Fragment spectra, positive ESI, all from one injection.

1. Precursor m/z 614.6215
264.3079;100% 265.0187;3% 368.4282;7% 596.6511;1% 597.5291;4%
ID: Ion formula probably C42H80NO+. This ion alone may not settle the call. Some main peaks are unassigned, so the spectrum may be mixed. RT = 25.4 min

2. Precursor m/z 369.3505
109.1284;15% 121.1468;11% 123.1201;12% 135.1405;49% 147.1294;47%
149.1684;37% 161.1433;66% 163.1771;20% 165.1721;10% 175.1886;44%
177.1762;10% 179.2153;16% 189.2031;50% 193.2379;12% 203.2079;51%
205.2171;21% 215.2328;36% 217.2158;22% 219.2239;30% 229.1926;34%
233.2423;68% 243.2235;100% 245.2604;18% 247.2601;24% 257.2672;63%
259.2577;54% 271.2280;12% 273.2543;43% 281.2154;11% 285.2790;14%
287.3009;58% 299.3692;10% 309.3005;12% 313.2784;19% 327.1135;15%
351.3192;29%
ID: Ion formula probably C27H45+. A better scan would help confirm this. Some main peaks are unassigned, so the spectrum may be mixed. RT = 25.4 min

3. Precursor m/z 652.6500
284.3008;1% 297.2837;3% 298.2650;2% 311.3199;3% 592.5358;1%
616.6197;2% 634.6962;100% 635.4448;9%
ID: Ion formula probably C42H84NO3+. The selected precursor is its M+2 isotope peak. RT = 25.4 min

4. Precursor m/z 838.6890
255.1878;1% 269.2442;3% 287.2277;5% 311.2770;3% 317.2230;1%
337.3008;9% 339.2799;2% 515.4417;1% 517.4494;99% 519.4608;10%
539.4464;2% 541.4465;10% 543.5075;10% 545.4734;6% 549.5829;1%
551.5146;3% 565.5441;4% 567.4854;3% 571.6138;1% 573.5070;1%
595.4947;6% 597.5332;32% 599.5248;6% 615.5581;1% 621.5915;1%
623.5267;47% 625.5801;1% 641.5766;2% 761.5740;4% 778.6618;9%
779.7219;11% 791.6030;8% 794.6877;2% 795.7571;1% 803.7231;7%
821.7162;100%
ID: Ion formula probably C53H92NO6+. Estimated probability 0.59. RT = 25.6 min.
Annotated peaks: m/z 517.4494 C33H59NO3+•; m/z 519.4608 C30H63O6+; m/z 541.4465 C32H61O6+; m/z 599.5248 C36H71O6+; m/z 623.5267 C41H69NO3+•

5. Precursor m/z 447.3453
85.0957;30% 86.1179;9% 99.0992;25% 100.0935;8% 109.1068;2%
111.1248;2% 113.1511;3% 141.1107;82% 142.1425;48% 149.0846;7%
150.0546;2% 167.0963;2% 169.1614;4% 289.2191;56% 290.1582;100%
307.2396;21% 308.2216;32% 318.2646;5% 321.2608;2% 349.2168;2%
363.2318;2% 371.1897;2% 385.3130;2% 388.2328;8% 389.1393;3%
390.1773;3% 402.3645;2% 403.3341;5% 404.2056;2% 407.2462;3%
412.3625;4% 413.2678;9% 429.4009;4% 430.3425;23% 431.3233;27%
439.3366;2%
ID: Ion formula probably C28H47O4+. A better scan would help confirm this. Some main peaks are unassigned, so the spectrum may be mixed. RT = 25.7 min

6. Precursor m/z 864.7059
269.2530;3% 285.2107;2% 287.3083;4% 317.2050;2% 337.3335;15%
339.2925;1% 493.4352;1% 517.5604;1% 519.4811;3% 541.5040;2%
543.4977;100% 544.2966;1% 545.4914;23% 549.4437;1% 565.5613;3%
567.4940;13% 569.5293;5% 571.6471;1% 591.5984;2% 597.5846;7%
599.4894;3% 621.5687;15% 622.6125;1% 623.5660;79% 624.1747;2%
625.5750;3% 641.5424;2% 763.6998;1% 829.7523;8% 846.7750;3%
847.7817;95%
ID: Ion formula probably C55H94NO6+. RT = 25.8 min

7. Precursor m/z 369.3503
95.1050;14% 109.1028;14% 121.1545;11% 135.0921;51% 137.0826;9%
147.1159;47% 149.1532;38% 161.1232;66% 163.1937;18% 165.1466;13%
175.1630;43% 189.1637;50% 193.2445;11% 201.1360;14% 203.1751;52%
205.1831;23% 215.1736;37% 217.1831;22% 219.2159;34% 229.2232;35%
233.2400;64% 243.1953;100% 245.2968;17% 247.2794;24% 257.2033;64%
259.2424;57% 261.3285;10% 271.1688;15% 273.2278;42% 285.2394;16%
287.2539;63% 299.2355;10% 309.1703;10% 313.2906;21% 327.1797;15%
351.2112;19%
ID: Ion formula probably C27H45+. A better scan would help confirm this. Some main peaks are unassigned, so the spectrum may be mixed. RT = 25.8 min

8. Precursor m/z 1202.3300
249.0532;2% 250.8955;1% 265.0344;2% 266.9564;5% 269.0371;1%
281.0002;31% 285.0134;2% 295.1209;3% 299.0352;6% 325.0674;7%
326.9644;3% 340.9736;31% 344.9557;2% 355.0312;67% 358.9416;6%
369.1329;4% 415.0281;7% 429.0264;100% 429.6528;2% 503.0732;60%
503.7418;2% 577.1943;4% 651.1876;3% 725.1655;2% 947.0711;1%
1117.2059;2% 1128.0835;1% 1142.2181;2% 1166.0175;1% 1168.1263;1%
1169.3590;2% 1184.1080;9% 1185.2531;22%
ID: Reads as siloxane background ion. A better scan would help confirm this. Estimated probability 0.93. RT = 25.9 min

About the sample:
Source: Homo sapiens
Acquired on: LTQ Velos ETD
Sample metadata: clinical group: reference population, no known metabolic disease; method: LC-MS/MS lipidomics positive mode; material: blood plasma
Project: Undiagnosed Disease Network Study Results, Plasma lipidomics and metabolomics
